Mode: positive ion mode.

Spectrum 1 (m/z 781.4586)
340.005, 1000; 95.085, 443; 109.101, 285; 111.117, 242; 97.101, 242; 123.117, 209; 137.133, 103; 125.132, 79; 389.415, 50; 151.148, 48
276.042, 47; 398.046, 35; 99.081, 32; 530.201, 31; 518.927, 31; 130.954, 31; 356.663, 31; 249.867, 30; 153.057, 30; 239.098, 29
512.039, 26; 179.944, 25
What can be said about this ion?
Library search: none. No confident formula. Small ions: 137.133 C10H17+, 125.132 C9H17+, 123.117 C9H15+, 111.117 C8H15+, 109.101 C8H13+, 97.101 C7H13+, 95.085 C7H11+. Retention 66.6 min.

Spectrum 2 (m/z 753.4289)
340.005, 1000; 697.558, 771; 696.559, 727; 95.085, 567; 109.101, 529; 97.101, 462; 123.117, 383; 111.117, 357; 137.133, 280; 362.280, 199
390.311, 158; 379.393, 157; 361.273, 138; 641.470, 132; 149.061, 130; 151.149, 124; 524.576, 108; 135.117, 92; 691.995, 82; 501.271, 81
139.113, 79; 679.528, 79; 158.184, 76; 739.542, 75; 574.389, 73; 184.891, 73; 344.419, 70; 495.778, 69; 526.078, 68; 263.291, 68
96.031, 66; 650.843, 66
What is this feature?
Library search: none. No confident formula. Small ions: 151.149 C11H19+, 137.133 C10H17+, 135.117 C10H15+, 123.117 C9H15+, 111.117 C8H15+, 109.101 C8H13+, 97.101 C7H13+, 95.085 C7H11+. Retention 67.0 min.

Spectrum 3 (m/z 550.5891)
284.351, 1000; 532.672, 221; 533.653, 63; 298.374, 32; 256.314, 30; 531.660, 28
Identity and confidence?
Tentative composition C37H76NO+. This scan alone may not settle the call. Retention 67.0 min.

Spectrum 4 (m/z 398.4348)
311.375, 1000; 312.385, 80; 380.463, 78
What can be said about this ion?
Composition C26H56NO+; not identified further. This scan alone may not settle the call. Much of the strong signal is not assigned to this ion. Retention 67.1 min.

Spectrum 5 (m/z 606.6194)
284.295, 1000 (C18H38NO+); 340.357, 490 (C22H46NO+); 268.300, 275 (C18H38N+); 109.101, 152 (C8H13+); 95.085, 124 (C7H11+); 97.101, 81 (C7H13+); 123.117, 74 (C9H15+); 588.599, 71; 266.285, 43 (C18H36N+); 111.117, 42 (C8H15+)
312.326, 39; 137.133, 33; 300.326, 32; 278.285, 31; 121.101, 30; 151.148, 26; 149.133, 25; 107.085, 23; 296.331, 23; 294.315, 21
Annotation?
Tentative composition C40H80NO2+. Estimated probability 0.80. Retention 67.1 min.
Structure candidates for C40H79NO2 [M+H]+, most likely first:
- 0.14 N-octadecanoyldocosanamide, CCCCCCCCCCCCCCCCCCCCCC(=O)NC(=O)CCCCCCCCCCCCCCCCC
- 0.06 N-[(E,2S,3R)-3-hydroxyoctadec-4-en-2-yl]docosanamide, CCCCCCCCCCCCCC=CC(O)C(C)NC(=O)CCCCCCCCCCCCCCCCCCCCC
- 0.03 CCCCCCCCCCCCCC=CCC(CO)NC(=O)CCCCCCCCCCCCCCCCCCCCC (in silico)
- 0.77 none of these

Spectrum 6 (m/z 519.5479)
519.550, 1000 (precursor); 123.117, 331 (C9H15+); 109.101, 302 (C8H13+); 95.085, 179 (C7H11+); 137.133, 161 (C10H17+); 97.101, 159 (C7H13+); 111.117, 154 (C8H15+); 250.253, 138; 165.164, 131 (C12H21+); 151.148, 123 (C11H19+)
125.133, 100 (C9H17+); 251.256, 90; 264.269, 83; 99.080, 59 (C6H11O+); 265.272, 49; 183.174, 47 (C12H23O+); 267.268, 44 (C18H35O+); 121.101, 42 (C9H13+); 253.252, 41 (C17H33O+); 351.362, 39 (C24H47O+)
309.314, 39 (C21H41O+); 141.128, 39 (C9H17O+); 295.299, 36 (C20H39O+); 421.440, 34 (C29H57O+); 337.346, 33 (C23H45O+); 239.237, 33 (C16H31O+); 193.195, 33 (C14H25+); 179.180, 32 (C13H23+); 379.394, 31 (C26H51O+); 393.405, 31
155.143, 31 (C10H19O+); 211.207, 31 (C14H27O+); 225.223, 30; 463.487, 26 (C32H63O+); 501.547, 26; 169.158, 26 (C11H21O+)
What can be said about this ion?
Likely formula C36H70O ([M+H]+, ion C36H71O+). Estimated probability 0.77. Retention 67.1 min.
Structure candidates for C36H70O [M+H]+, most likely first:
- 0.14 hexatriacont-27-en-2-one, CCCCCCCCC=CCCCCCCCCCCCCCCCCCCCCCCCCC(C)=O
- 0.04 hexatriacont-27-en-18-one, CCCCCCCCC=CCCCCCCCCC(=O)CCCCCCCCCCCCCCCCC
- 0.82 none of these

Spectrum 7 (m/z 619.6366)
123.117, 1000 (C9H15+); 109.101, 999 (C8H13+); 137.133, 621 (C10H17+); 601.630, 578 (C42H81O+); 95.085, 556 (C7H11+); 97.101, 529 (C7H13+); 111.117, 461 (C8H15+); 151.148, 407 (C11H19+); 149.132, 392 (C11H17+); 121.101, 289 (C9H13+)
125.096, 283 (C8H13O+); 125.132, 274 (C9H17+); 163.148, 250 (C12H19+); 129.091, 204 (C7H13O2+); 165.164, 204 (C12H21+); 135.117, 193 (C10H15+); 191.180, 187 (C14H23+); 107.085, 183 (C8H11+); 139.112, 174 (C9H15O+); 99.080, 160 (C6H11O+)
205.196, 142 (C15H25+); 157.122, 140 (C9H17O2+); 177.164, 132 (C13H21+); 583.619, 129 (C42H79+); 111.080, 119 (C7H11O+); 167.143, 118 (C11H19O+); 115.075, 116 (C6H11O2+); 181.158, 105 (C12H21O+); 600.606, 95; 193.196, 85 (C14H25+)
591.626, 80; 139.148, 79 (C10H19+); 590.628, 79; 153.127, 77 (C10H17O+); 241.218, 72; 127.112, 72 (C8H15O+)
Which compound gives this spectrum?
Likely formula C42H82O2 ([M+H]+, ion C42H83O2+). This scan alone may not settle the call. Estimated probability 0.77. Retention 67.1 min.

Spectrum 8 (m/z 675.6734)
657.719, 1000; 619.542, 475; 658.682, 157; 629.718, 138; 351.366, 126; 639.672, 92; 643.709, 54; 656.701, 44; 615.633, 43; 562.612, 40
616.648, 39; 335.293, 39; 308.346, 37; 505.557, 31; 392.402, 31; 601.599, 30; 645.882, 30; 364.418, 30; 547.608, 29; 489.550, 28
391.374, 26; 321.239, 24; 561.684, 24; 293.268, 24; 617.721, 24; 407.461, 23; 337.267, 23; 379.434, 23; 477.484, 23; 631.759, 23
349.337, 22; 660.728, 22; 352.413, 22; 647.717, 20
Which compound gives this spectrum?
Likely inorganic or metal-containing ion. Estimated probability 0.65. Retention 67.2 min.

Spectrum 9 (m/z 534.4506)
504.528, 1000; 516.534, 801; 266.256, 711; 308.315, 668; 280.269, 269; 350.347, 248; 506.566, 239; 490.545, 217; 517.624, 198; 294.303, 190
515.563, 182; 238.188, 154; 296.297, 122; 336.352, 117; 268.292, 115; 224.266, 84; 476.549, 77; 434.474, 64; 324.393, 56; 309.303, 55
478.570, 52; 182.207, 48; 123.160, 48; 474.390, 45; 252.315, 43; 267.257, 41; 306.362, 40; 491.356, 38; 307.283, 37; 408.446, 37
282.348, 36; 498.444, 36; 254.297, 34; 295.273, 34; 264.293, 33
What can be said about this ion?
Tentative composition C33H60NO4+. This scan alone may not settle the call. Retention 67.2 min.

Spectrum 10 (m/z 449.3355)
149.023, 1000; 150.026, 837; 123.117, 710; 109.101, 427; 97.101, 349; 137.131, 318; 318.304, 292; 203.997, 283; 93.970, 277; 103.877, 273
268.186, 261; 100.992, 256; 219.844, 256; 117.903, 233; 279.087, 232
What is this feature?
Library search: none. No confident formula. Small ions: 123.117 C9H15+, 109.101 C8H13+, 97.101 C7H13+. Retention 67.2 min.

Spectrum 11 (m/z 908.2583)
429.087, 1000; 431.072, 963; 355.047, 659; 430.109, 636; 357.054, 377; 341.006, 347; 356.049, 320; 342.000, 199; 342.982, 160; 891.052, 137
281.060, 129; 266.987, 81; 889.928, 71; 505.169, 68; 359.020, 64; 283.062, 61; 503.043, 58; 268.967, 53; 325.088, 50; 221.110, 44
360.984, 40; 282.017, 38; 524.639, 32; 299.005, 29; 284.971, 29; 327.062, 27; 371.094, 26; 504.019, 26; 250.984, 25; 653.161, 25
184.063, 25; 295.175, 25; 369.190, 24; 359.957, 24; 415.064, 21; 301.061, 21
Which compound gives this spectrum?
Likely siloxane background ion. This scan alone may not settle the call. Estimated probability 0.93. Retention 67.2 min.

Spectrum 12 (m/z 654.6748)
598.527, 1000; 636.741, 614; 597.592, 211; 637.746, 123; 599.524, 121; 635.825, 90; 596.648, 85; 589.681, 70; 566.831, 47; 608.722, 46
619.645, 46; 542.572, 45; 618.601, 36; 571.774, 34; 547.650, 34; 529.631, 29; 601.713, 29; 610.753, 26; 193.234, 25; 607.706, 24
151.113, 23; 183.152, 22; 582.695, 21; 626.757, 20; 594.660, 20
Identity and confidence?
Likely inorganic or metal-containing ion. Estimated probability 0.65. Retention 67.3 min.

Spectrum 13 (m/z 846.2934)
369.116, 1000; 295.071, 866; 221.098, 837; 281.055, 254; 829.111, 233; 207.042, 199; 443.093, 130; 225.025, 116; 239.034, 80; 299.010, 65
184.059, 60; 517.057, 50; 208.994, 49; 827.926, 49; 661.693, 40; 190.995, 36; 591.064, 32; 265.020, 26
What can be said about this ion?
Likely siloxane background ion. This scan alone may not settle the call. Estimated probability 0.93. Retention 67.3 min.

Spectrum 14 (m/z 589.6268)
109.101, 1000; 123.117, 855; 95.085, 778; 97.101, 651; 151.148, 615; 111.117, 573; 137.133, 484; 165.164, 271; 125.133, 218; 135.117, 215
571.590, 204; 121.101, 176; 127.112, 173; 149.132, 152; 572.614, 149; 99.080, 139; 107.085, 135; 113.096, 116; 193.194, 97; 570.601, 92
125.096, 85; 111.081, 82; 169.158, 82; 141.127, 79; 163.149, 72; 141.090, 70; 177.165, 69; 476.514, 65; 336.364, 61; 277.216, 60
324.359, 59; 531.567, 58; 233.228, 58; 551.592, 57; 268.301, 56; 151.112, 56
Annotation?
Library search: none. Tentative formulas, best first: C41H81O+ (score 0.81, explains 90%). Top candidate: [M+H]+ of C41H80O. If C41H81O+: fragments: 193.194 C14H25+, 169.158 C11H21O+, 165.164 C12H21+, 163.149 C12H19+, 151.148 C11H19+, 149.132 C11H17+, 141.127 C9H17O+, 137.133 C10H17+, 135.117 C10H15+, 127.112 C8H15O+, 125.133 C9H17+, 125.096 C8H13O+, 123.117 C9H15+, 121.101 C9H13+, 113.096 C7H13O+, 111.117 C8H15+, 111.081 C7H11O+, 109.101 C8H13+, 107.085 C8H11+, 99.080 C6H11O+, 97.101 C7H13+, 95.085 C7H11+. Retention 67.3 min.

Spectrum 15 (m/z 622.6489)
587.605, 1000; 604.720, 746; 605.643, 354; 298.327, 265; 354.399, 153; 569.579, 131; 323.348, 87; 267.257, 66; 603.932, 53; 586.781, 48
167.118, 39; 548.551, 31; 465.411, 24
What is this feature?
Composition C41H84NO2+; not identified further. This scan alone may not settle the call. Retention 67.5 min.

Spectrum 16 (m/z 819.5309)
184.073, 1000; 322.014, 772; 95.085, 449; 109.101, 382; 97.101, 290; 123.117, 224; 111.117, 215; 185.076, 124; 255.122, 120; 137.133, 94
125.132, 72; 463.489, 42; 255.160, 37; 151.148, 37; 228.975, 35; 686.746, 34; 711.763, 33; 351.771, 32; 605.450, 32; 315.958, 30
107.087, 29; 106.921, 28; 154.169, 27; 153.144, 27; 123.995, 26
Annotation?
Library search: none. No confident formula. Small ions: 137.133 C10H17+, 125.132 C9H17+, 123.117 C9H15+, 111.117 C8H15+, 109.101 C8H13+, 97.101 C7H13+, 95.085 C7H11+. Retention 67.5 min.

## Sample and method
Organism: Homo sapiens
Instrument: LTQ Orbitrap Velos
Sample metadata: extract: MPLEx chloroform phase (lipids); time: 36 h; method: lipidomics, positive mode, HSS T3 column, LTQ Orbitrap Velos; treatment: icMERS-CoV infection; material: primary human microvascular endothelial cells
Title: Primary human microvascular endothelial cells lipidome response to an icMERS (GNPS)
